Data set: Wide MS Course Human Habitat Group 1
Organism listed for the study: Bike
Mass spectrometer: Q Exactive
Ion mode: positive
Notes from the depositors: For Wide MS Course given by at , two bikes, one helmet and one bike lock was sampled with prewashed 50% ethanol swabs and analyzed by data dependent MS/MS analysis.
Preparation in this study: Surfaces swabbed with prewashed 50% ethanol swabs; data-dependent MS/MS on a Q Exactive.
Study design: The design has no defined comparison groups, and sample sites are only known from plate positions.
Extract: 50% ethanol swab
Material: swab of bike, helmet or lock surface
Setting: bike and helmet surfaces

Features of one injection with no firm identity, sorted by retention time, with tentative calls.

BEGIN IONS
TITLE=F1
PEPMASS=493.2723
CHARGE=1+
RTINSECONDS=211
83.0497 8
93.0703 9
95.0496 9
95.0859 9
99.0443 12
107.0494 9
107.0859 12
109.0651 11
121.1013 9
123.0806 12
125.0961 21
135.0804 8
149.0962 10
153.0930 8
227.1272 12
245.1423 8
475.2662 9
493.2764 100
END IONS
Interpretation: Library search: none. No confident formula. Fragments with one fitting formula: 109.0651 C7H9O+, 107.0859 C8H11+, 107.0494 C7H7O+, 99.0443 C5H7O2+, 95.0859 C7H11+, 95.0496 C6H7O+, 93.0703 C7H9+, 83.0497 C5H7O+.

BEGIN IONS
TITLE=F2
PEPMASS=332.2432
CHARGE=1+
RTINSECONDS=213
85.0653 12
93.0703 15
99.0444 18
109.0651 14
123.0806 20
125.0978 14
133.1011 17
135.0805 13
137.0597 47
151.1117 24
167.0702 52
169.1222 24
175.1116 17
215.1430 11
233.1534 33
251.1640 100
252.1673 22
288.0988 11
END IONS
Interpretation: Ion C17H34NO5+, likely [M+NH4]+ of C17H30O5; structure open.
Annotated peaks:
- m/z 85.0653 C5H9O+
- m/z 93.0703 C7H9+
- m/z 99.0444 C5H7O2+
- m/z 109.0651 C7H9O+
- m/z 137.0597 C8H9O2+
- m/z 151.1117 C10H15O+
- m/z 167.0702 C9H11O3+
- m/z 169.1222 C10H17O2+
- m/z 175.1116 C12H15O+
- m/z 215.1430 C15H19O+
- m/z 233.1534 C15H21O2+ loss of C2H13NO3
- m/z 251.1640 C15H23O3+ loss of C2H11NO2

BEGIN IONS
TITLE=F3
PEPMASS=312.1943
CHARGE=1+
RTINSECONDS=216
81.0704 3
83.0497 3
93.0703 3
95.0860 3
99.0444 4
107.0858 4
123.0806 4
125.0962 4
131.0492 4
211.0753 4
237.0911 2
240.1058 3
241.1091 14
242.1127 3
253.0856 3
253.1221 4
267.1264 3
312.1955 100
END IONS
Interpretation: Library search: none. Tentative formulas, best first: C20H26NO2+ 0.38. Losses from the precursor: C3H9N to 253.1221. Fragments with one fitting formula: 107.0858 C8H11+, 99.0444 C5H7O2+, 95.0860 C7H11+, 93.0703 C7H9+, 83.0497 C5H7O+, 81.0704 C6H9+.

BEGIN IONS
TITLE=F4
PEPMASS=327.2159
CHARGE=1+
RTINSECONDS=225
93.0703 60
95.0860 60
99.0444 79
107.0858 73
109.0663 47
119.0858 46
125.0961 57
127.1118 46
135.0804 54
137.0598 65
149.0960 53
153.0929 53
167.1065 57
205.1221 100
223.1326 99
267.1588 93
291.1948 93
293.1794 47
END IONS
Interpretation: The ion is C18H31O5+.
Annotated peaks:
- m/z 93.0703 C7H9+
- m/z 95.0860 C7H11+
- m/z 99.0444 C5H7O2+
- m/z 107.0858 C8H11+
- m/z 119.0858 C9H11+
- m/z 127.1118 C8H15O+
- m/z 137.0598 C8H9O2+
- m/z 167.1065 C10H15O2+
- m/z 223.1326 C13H19O3+
- m/z 267.1588 C15H23O4+ loss of C3H8O
- m/z 291.1948 C18H27O3+ loss of 2 H2O

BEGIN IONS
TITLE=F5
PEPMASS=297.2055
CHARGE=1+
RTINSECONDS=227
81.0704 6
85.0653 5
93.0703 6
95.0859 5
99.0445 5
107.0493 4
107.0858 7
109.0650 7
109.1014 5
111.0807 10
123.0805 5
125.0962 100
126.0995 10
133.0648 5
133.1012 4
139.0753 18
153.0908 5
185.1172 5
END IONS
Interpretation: Best ion formula, uncertain: C17H29O4+.
Annotated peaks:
- m/z 81.0704 C6H9+
- m/z 85.0653 C5H9O+
- m/z 93.0703 C7H9+
- m/z 95.0859 C7H11+
- m/z 99.0445 C5H7O2+
- m/z 107.0858 C8H11+
- m/z 109.0650 C7H9O+
- m/z 109.1014 C8H13+
- m/z 111.0807 C7H11O+
- m/z 133.0648 C9H9O+
- m/z 139.0753 C8H11O2+
- m/z 185.1172 C10H17O3+

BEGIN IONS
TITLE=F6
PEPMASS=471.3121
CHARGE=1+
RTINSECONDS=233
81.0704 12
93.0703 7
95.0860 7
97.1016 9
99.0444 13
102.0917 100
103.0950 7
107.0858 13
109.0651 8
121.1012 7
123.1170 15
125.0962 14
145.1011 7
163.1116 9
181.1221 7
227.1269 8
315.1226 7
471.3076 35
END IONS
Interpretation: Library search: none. No confident formula. Fragments with one fitting formula: 145.1011 C11H13+, 123.1170 C9H15+, 109.0651 C7H9O+, 107.0858 C8H11+, 102.0917 C5H12NO+, 99.0444 C5H7O2+, 97.1016 C7H13+, 95.0860 C7H11+, 93.0703 C7H9+, 81.0704 C6H9+.

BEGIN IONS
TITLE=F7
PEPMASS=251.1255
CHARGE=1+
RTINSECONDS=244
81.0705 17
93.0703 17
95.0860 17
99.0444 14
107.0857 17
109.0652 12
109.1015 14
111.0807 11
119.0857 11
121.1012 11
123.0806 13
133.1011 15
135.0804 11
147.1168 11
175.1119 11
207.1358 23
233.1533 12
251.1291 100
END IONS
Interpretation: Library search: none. Tentative formulas, best first: C12H20NaO4+ 0.20. Losses from the precursor: CO2 to 207.1358. Fragments with one fitting formula: 111.0807 C7H11O+, 109.1015 C8H13+, 109.0652 C7H9O+, 107.0857 C8H11+, 99.0444 C5H7O2+, 95.0860 C7H11+, 93.0703 C7H9+, 81.0705 C6H9+.

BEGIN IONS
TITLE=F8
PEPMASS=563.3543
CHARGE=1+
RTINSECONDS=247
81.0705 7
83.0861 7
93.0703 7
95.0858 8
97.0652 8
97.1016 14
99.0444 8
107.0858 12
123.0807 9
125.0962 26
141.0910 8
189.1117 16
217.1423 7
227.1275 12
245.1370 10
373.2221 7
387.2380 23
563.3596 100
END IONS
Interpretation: Best ion formula, uncertain: C30H52NaO8+. Another ion of the same compound would help confirm this.
Annotated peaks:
- m/z 81.0705 C6H9+
- m/z 83.0861 C6H11+
- m/z 93.0703 C7H9+
- m/z 95.0858 C7H11+
- m/z 97.0652 C6H9O+
- m/z 97.1016 C7H13+
- m/z 99.0444 C5H7O2+
- m/z 107.0858 C8H11+
- m/z 141.0910 C8H13O2+
- m/z 189.1117 C9H17O4+
- m/z 227.1275 C12H19O4+
- m/z 245.1370 C10H22NaO5+
- m/z 373.2221 C19H33O7+
- m/z 387.2380 C20H35O7+
- m/z 563.3596 C30H52NaO8+ precursor

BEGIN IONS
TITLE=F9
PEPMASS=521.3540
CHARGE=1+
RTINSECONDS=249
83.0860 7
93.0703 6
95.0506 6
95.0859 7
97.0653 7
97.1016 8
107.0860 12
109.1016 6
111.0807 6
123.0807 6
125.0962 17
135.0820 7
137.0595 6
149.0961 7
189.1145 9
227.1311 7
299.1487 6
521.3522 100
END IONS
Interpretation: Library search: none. No confident formula. Fragments with one fitting formula: 111.0807 C7H11O+, 109.1016 C8H13+, 107.0860 C8H11+, 97.1016 C7H13+, 97.0653 C6H9O+, 95.0859 C7H11+, 93.0703 C7H9+, 83.0860 C6H11+.

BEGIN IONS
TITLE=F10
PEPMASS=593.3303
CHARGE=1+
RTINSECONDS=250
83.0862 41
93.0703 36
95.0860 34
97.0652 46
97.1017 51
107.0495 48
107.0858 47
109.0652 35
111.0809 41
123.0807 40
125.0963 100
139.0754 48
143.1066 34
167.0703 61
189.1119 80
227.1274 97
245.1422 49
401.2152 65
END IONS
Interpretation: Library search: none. No confident formula. Fragments with one fitting formula: 143.1066 C8H15O2+, 111.0809 C7H11O+, 109.0652 C7H9O+, 107.0858 C8H11+, 107.0495 C7H7O+, 97.1017 C7H13+, 97.0652 C6H9O+, 95.0860 C7H11+, 93.0703 C7H9+, 83.0862 C6H11+.

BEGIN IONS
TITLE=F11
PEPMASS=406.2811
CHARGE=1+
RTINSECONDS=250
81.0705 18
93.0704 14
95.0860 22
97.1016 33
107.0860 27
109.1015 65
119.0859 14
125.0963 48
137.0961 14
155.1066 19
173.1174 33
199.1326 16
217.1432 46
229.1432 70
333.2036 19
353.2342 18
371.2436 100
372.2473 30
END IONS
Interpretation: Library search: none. Tentative formulas, best first: C20H40NO7+ 0.27. Fragments with one fitting formula: 173.1174 C9H17O3+, 155.1066 C9H15O2+, 137.0961 C9H13O+, 119.0859 C9H11+, 109.1015 C8H13+, 107.0860 C8H11+, 97.1016 C7H13+, 95.0860 C7H11+, 93.0704 C7H9+, 81.0705 C6H9+.

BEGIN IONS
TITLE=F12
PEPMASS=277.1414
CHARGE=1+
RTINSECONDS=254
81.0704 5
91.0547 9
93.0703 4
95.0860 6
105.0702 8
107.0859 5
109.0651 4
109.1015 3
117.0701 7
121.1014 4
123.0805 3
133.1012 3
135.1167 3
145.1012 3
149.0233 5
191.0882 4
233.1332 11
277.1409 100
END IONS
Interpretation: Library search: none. No confident formula. Fragments with one fitting formula: 135.1167 C10H15+, 109.1015 C8H13+, 109.0651 C7H9O+, 107.0859 C8H11+, 105.0702 C8H9+, 95.0860 C7H11+, 93.0703 C7H9+, 91.0547 C7H7+, 81.0704 C6H9+.

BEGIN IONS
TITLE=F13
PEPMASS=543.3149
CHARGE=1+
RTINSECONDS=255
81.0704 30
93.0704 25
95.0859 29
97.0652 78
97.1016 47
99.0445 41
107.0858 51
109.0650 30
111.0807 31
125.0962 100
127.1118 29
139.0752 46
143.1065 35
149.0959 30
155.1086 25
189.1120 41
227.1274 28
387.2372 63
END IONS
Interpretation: Best ion formula, uncertain: C28H47O10+. This scan alone may not settle the call.
Annotated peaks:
- m/z 81.0704 C6H9+
- m/z 93.0704 C7H9+
- m/z 95.0859 C7H11+
- m/z 97.0652 C6H9O+
- m/z 97.1016 C7H13+
- m/z 99.0445 C5H7O2+
- m/z 107.0858 C8H11+
- m/z 109.0650 C7H9O+
- m/z 111.0807 C7H11O+
- m/z 127.1118 C8H15O+
- m/z 139.0752 C8H11O2+
- m/z 143.1065 C8H15O2+
- m/z 189.1120 C9H17O4+
- m/z 227.1274 C12H19O4+
- m/z 387.2372 C20H35O7+

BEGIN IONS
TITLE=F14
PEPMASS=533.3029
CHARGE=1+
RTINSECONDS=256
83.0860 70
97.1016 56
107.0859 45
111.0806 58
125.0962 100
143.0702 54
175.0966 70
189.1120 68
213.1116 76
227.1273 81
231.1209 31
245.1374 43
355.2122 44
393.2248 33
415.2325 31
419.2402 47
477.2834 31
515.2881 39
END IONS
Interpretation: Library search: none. No confident formula. Fragments with one fitting formula: 143.0702 C7H11O3+, 111.0806 C7H11O+, 107.0859 C8H11+, 97.1016 C7H13+, 83.0860 C6H11+.

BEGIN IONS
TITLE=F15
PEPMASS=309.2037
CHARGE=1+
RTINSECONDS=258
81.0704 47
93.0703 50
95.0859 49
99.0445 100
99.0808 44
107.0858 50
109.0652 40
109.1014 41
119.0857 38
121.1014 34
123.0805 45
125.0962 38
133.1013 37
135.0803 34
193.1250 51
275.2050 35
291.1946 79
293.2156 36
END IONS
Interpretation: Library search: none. No confident formula. Losses from the precursor: H2O to 291.1946. Fragments with one fitting formula: 109.1014 C8H13+, 109.0652 C7H9O+, 107.0858 C8H11+, 99.0808 C6H11O+, 99.0445 C5H7O2+, 95.0859 C7H11+, 93.0703 C7H9+, 81.0704 C6H9+.
